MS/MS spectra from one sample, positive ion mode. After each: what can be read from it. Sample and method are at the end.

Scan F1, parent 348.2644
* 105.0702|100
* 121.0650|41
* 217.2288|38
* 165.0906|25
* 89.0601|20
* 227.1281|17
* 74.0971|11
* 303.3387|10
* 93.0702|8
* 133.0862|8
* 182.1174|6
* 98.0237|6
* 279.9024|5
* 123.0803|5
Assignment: Likely formula C20H33N3O2 ([M+H]+, ion C20H34N3O2+). Retention 9.2 min.
Peak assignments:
74.0971 C4H12N+
93.0702 C7H9+
98.0237 C4H4NO2+
105.0702 C8H9+
121.0650 C8H9O+
123.0803 C8H11O+
165.0906 C10H13O2+
182.1174 C10H16NO2+

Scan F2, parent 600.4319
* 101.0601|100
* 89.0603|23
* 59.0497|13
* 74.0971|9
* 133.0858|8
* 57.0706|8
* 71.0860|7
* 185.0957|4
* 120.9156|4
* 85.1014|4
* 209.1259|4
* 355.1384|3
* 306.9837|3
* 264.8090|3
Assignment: Tentative formulas, best first: C29H62NO11+ 0.68. Assuming C29H62NO11+: peaks explained: 133.0858 C6H13O3+, 101.0601 C5H9O2+, 89.0603 C4H9O2+, 71.0860 C5H11+, 59.0497 C3H7O+, 57.0706 C4H9+. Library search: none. Retention 9.3 min.

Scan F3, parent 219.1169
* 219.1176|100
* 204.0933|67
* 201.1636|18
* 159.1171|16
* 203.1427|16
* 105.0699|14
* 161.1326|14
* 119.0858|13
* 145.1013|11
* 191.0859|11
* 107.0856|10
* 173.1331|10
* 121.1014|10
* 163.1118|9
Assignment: Ion formula C17H15+; adduct and structure open. Retention 9.1 min.

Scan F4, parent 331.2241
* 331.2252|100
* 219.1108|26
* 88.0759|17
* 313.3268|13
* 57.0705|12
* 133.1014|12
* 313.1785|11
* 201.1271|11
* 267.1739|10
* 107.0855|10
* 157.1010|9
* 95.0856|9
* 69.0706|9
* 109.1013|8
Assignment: Low-mass fragments fit 133.1014 C10H13+, 109.1013 C8H13+, 107.0855 C8H11+, 95.0856 C7H11+, 88.0759 C4H10NO+. Formula: undetermined. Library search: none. Retention 9.2 min.

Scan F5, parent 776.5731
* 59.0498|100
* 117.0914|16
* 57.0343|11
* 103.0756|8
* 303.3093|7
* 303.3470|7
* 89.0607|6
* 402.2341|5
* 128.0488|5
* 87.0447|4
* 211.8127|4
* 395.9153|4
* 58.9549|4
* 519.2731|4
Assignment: Low-mass fragments fit 117.0914 C6H13O2+, 103.0756 C5H11O2+. Formula: undetermined. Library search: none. Retention 9.4 min.

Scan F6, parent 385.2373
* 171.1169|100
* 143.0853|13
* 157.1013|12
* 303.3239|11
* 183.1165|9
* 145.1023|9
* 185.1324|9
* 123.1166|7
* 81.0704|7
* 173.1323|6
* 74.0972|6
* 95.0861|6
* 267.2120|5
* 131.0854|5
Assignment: Likely formula C24H32O4 ([M+H]+, ion C24H33O4+). Retention 9.4 min.
Structure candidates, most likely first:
Abiesadine i, CC(C)(O)c1ccc2c(c1)CCC1C(C)(COC(=O)CCC(=O)O)CCCC21C as [M+H-H2O]+ (0.09)
C=C(C)c1ccc2c(c1)CCC1C(C)(COC(=O)CCC(=O)O)CCCC21C as [M+H]+ (in silico) (0.03)
other (0.88)
Peak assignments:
81.0704 C6H9+
95.0861 C7H11+
123.1166 C9H15+
131.0854 C10H11+
143.0853 C11H11+
145.1023 C11H13+
157.1013 C12H13+
171.1169 C13H15+
173.1323 C13H17+
183.1165 C14H15+
185.1324 C14H17+
267.2120 C20H27+

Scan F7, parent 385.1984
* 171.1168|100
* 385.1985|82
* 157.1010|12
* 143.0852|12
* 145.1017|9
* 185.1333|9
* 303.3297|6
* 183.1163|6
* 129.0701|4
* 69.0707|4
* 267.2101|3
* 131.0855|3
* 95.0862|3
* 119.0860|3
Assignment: Tentative composition C21H30NaO5+. Retention 9.4 min.
Peak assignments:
143.0852 C11H11+
145.1017 C11H13+
157.1010 C12H13+
171.1168 C13H15+
183.1163 C14H15+
185.1333 C14H17+
385.1985 C21H30NaO5+ precursor

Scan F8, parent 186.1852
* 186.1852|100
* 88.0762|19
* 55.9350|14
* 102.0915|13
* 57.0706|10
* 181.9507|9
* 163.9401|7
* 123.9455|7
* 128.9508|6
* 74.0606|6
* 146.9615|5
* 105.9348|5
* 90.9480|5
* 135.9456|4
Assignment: Likely formula C11H23NO ([M+H]+, ion C11H24NO+). Retention 9.2 min.

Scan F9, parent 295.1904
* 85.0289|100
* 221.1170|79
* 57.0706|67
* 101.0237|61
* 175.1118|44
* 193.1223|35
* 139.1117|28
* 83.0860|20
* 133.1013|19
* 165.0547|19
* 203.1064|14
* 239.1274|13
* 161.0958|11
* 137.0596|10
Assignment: Likely formula C17H26O4 ([M+H]+, ion C17H27O4+). Retention 9.2 min.
Peak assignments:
57.0706 C4H9+
83.0860 C6H11+
85.0289 C4H5O2+
101.0237 C4H5O3+
133.1013 C10H13+
137.0596 C8H9O2+
139.1117 C9H15O+
161.0958 C11H13O+
165.0547 C9H9O3+
175.1118 C12H15O+
193.1223 C12H17O2+
221.1170 C13H17O3+ loss of C4H10O
239.1274 C13H19O4+ loss of C4H8

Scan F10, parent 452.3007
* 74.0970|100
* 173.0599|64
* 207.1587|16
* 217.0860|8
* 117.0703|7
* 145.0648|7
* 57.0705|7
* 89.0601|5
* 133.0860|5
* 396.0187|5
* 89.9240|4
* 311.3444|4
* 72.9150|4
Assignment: Low-mass fragments fit 133.0860 C6H13O3+, 117.0703 C9H9+, 89.0601 C4H9O2+. Formula: undetermined. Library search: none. Retention 9.1 min.

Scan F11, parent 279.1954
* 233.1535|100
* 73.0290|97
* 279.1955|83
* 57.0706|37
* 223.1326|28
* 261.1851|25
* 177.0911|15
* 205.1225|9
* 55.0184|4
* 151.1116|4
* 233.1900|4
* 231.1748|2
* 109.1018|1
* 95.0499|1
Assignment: [M+H]+ of C17H26O3; best candidate, uncertain: 1-(3,5-ditert-butyl-4-hydroxyphenyl)-3-hydroxypropan-1-one, CC(C)(C)c1cc(C(=O)CCO)cc(C(C)(C)C)c1O. Retention 9.1 min.
Structure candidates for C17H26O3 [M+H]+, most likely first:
1-(3,5-ditert-butyl-4-hydroxyphenyl)-3-hydroxypropan-1-one, CC(C)(C)c1cc(C(=O)CCO)cc(C(C)(C)C)c1O (0.52)
other (0.48)
Peak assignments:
57.0706 C4H9+
73.0290 C3H5O2+
177.0911 C11H13O2+
205.1225 C13H17O2+ loss of C4H10O
223.1326 C13H19O3+ loss of C4H8
233.1535 C15H21O2+ loss of C2H6O
261.1851 C17H25O2+ loss of H2O
279.1955 C17H27O3+ precursor

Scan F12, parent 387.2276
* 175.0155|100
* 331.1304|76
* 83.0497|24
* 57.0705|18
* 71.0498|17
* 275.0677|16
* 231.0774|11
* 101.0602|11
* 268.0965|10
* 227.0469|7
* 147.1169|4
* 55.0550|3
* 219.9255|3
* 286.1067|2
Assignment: Low-mass fragments fit 101.0602 C5H9O2+, 83.0497 C5H7O+. Formula: undetermined. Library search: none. Retention 9.1 min.

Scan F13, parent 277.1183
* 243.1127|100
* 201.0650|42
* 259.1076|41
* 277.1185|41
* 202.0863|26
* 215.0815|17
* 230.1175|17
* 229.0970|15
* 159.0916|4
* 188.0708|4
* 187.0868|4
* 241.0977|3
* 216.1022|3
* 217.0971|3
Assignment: Likely formula C14H16N2O4 ([M+H]+, ion C14H17N2O4+). Retention 9.4 min.

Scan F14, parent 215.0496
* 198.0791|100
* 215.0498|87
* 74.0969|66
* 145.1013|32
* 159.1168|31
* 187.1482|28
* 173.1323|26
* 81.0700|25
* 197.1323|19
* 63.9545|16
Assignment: Low-mass fragments fit 81.0700 C6H9+. Formula: undetermined. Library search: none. Retention 9.4 min.

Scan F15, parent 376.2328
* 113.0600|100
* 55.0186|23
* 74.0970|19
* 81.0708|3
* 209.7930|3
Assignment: Tentative composition C18H34NO7+. Retention 9.4 min.
Peak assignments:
55.0186 C3H3O+
74.0970 C4H12N+
113.0600 C6H9O2+

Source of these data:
Source given for the study: environmental samples
Acquired on: Q Exactive HF
Preparation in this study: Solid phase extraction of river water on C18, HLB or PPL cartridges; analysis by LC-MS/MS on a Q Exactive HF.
Study design: Comparison of three solid phase extraction sorbents (C18, HLB, PPL) for extracting dissolved organic matter from river water for non-targeted LC-MS/MS. Two water types (RH2O and aH2O) were extracted with each sorbent, alongside blanks and a QC mix.
Material: river water dissolved organic matter
Extract: C18 solid phase extraction
Study: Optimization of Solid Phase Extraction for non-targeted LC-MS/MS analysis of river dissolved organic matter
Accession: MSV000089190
